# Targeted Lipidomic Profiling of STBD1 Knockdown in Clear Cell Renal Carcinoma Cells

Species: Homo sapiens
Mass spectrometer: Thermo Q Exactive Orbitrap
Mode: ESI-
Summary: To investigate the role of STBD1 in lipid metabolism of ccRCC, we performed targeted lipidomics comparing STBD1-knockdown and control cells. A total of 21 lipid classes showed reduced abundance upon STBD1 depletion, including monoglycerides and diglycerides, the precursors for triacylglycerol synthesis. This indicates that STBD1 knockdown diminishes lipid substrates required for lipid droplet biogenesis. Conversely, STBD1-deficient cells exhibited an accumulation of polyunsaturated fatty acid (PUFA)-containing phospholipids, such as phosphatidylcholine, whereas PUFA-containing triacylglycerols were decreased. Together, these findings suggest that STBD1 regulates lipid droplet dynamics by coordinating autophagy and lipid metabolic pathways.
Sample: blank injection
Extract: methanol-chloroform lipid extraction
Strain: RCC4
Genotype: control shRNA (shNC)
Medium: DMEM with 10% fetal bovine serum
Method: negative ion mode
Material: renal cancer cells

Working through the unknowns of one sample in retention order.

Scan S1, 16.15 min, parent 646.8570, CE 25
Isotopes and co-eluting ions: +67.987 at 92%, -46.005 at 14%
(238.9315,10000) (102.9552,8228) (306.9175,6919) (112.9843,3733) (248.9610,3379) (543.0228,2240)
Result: Likely inorganic or metal-containing ion. Confidence 0.80.

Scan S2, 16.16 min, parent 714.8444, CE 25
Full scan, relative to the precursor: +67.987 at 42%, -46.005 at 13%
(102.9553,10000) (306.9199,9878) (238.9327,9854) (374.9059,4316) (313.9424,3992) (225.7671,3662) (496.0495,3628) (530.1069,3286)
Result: Probably not a sample metabolite as such: salt cluster ion, C10H10O20ClNa10-. Confidence 0.69.

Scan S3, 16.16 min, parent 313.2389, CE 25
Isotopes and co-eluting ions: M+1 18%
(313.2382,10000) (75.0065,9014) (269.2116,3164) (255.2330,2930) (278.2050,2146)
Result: Likely formula C18H34O4 ([M-H]-, ion C18H33O4-).

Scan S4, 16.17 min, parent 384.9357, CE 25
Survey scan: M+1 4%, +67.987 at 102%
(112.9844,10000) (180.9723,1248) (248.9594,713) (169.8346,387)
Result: Probably not a sample metabolite as such: salt cluster ion, C6O6F9Na2-. Confidence 0.96.

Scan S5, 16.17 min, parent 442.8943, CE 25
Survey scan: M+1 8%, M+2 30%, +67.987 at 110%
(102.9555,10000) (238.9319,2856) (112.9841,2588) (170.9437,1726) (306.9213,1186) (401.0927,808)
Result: Likely inorganic or metal-containing ion. Confidence 0.80.

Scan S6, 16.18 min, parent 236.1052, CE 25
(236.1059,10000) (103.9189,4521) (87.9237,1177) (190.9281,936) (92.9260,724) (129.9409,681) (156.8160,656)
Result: Likely inorganic or metal-containing ion. Confidence 0.80. The spectrum may be mixed.

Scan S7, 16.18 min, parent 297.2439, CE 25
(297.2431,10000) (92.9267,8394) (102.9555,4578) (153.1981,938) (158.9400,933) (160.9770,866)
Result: Likely inorganic or metal-containing ion. Confidence 0.80. The spectrum may be mixed.

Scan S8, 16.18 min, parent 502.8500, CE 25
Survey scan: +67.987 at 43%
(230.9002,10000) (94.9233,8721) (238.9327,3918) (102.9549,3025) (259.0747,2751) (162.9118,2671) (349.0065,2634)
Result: Likely inorganic or metal-containing ion. Confidence 0.80.

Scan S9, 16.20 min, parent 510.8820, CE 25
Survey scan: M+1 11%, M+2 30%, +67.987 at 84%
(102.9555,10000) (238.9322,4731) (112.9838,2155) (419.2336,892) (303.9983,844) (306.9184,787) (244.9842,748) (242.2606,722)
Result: Likely inorganic or metal-containing ion. Confidence 0.80.

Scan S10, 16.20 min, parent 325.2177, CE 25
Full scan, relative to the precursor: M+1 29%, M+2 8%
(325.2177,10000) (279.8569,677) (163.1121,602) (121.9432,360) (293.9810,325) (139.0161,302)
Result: Composition C22H29O2-; not identified further. This scan alone may not settle the call.

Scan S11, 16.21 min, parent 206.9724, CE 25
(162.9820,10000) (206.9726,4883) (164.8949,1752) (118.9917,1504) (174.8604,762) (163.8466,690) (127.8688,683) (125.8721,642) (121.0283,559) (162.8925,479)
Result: Likely inorganic or metal-containing ion. Confidence 0.80.

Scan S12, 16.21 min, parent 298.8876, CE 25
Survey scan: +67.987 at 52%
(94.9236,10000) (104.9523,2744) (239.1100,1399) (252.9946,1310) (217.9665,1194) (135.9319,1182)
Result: Likely inorganic or metal-containing ion. Confidence 0.65.

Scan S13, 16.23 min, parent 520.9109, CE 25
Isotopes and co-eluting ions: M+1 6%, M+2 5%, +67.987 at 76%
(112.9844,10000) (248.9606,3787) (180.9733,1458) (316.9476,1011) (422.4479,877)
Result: Likely inorganic or metal-containing ion. Confidence 0.80.

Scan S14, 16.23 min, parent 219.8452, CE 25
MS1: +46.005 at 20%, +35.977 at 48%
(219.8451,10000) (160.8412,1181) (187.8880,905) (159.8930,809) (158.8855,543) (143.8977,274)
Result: Likely inorganic or metal-containing ion. Confidence 0.80.

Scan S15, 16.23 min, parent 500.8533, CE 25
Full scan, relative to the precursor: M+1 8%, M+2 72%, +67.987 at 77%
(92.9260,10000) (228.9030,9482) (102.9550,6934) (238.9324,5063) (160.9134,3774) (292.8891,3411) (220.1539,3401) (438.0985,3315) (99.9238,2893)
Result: Likely inorganic or metal-containing ion. Confidence 0.80.

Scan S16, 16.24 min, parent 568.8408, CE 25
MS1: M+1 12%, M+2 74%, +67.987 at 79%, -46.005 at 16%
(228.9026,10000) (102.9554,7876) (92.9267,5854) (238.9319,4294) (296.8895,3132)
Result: Likely inorganic or metal-containing ion. Confidence 0.80.

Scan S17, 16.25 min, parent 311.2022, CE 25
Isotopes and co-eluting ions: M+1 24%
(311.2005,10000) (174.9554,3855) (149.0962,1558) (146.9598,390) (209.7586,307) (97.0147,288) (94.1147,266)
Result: Best ion formula, uncertain: C21H27O2-.

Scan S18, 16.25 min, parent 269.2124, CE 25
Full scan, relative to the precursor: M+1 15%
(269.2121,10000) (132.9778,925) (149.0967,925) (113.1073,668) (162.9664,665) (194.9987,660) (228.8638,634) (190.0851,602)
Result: Best ion formula, uncertain: C16H29O3-. This scan alone may not settle the call.

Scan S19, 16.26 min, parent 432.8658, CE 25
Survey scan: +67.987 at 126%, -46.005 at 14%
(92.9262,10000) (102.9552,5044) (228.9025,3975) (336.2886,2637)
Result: Likely inorganic or metal-containing ion. Confidence 0.80.

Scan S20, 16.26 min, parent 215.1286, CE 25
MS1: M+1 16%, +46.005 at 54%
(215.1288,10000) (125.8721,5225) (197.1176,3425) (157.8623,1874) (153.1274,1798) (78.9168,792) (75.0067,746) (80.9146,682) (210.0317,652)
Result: Best ion formula, uncertain: C11H19O4-. This spectrum alone may not be enough to confirm it.

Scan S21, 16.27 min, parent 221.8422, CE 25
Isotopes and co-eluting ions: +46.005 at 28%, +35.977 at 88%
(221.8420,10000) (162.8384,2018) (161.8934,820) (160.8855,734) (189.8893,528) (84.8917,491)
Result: Likely inorganic or metal-containing ion. Confidence 0.80.

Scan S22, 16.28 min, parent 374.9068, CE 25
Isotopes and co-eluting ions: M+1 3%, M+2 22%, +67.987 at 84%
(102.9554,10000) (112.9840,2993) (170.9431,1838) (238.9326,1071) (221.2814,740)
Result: Probably not a sample metabolite as such: salt cluster ion, C5H5O10ClNa5-. Confidence 0.97.

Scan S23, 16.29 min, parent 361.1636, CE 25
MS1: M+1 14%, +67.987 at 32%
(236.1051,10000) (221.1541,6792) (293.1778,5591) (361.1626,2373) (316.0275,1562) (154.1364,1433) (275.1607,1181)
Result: Likely formula C17H26O4 ([M-H+HCOONa]-, ion C18H26NaO6-). This ion alone may not settle the call. Confidence 0.72.
Assigned peaks: 221.1541 = C14H21O2- (C4H5NaO4 lost) | 236.1051 = C13H16O4-• | 361.1626 = precursor

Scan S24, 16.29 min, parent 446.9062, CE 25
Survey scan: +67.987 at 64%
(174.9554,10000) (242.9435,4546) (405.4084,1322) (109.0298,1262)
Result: Likely inorganic or metal-containing ion. Confidence 0.65.

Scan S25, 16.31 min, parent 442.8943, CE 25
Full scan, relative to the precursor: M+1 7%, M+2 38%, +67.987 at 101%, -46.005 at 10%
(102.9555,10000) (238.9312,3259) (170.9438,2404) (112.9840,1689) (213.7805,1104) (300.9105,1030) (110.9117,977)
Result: Likely inorganic or metal-containing ion. Confidence 0.80.

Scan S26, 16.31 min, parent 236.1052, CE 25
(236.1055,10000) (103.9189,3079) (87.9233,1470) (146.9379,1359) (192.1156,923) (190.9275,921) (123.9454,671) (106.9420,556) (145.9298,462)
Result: Likely inorganic or metal-containing ion. Confidence 0.80. The spectrum may be mixed.

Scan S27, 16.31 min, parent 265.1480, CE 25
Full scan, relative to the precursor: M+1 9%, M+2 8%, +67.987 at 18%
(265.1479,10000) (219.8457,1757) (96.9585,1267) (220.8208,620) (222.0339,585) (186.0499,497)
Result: Likely inorganic or metal-containing ion. This scan alone may not settle the call. Confidence 0.78.

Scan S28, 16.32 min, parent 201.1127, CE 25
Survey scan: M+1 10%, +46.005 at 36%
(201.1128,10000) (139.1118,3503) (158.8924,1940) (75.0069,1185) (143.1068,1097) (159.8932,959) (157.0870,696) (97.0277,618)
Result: Best ion formula, uncertain: C10H17O4-. This scan alone may not settle the call. Confidence 0.90.
Assigned peaks: 139.1118 = C9H15O- (CH2O3 lost) | 143.1068 = C8H15O2- (C2H2O2 lost) | 157.0870 = C8H13O3- (C2H4O lost) | 201.1128 = precursor

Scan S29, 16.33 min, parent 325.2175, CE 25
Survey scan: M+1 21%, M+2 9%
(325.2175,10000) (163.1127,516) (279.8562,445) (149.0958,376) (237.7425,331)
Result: Best ion formula, uncertain: C22H29O2-.

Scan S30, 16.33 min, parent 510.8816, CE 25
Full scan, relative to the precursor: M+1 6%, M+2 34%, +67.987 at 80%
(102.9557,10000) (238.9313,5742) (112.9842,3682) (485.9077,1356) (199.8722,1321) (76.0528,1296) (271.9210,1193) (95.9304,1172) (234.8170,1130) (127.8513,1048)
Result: Likely inorganic or metal-containing ion. This scan alone may not settle the call. Confidence 0.78.
